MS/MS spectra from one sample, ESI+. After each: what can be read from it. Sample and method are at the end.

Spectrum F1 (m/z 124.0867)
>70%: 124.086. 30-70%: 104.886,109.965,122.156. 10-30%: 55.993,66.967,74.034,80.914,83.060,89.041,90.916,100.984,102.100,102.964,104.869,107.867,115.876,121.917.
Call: Ion formula probably C6H10N3+. This scan alone may not settle the call. Some main peaks are unassigned, so the spectrum may be mixed. It comes off at 776 s. Collision energy 15.

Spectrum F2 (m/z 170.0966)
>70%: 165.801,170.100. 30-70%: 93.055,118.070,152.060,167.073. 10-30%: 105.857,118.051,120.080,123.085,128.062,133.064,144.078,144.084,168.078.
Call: No confident formula. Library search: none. It comes off at 781 s. Collision energy 15.

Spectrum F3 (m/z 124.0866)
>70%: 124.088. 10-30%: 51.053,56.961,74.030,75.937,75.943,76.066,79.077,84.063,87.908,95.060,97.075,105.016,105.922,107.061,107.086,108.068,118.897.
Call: Ion formula probably C6H10N3+. Some main peaks are unassigned, so the spectrum may be mixed. It comes off at 784 s. Collision energy 15.

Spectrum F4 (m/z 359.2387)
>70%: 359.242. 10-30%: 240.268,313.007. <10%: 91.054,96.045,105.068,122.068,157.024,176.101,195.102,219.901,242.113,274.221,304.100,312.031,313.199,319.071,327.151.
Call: Losses from the precursor: C2H6O to 313.199. Low-mass fragments fit 96.045 C5H6NO+, 91.054 C7H7+. Possible markers: 91.054 (benzyl or tropylium). No confident formula. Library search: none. It comes off at 786 s. Collision energy 15.

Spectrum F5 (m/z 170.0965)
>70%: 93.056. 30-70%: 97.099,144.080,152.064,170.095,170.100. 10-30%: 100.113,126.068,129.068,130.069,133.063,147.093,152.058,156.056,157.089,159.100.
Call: Composition C12H12N+; not identified further. This scan alone may not settle the call. It comes off at 790 s. Collision energy 15.

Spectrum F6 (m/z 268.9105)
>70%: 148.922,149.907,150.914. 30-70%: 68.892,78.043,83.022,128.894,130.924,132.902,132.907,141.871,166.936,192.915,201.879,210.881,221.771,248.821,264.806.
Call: No confident formula. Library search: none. It comes off at 862 s. Collision energy 15.

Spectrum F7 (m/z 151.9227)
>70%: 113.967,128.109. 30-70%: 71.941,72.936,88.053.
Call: Likely inorganic or metal-containing ion. This scan alone may not settle the call. It comes off at 862 s. Collision energy 15.

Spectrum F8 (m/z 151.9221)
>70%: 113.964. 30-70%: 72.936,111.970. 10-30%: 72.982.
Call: Likely inorganic or metal-containing ion. This scan alone may not settle the call. It comes off at 870 s. Collision energy 15.

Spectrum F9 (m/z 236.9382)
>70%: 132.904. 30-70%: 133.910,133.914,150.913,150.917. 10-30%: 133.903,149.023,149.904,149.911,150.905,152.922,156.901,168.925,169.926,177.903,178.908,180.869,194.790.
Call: Likely inorganic or metal-containing ion. This scan alone may not settle the call. It comes off at 892 s. Collision energy 15.

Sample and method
Instrument: Waters SYNAPT G2-S
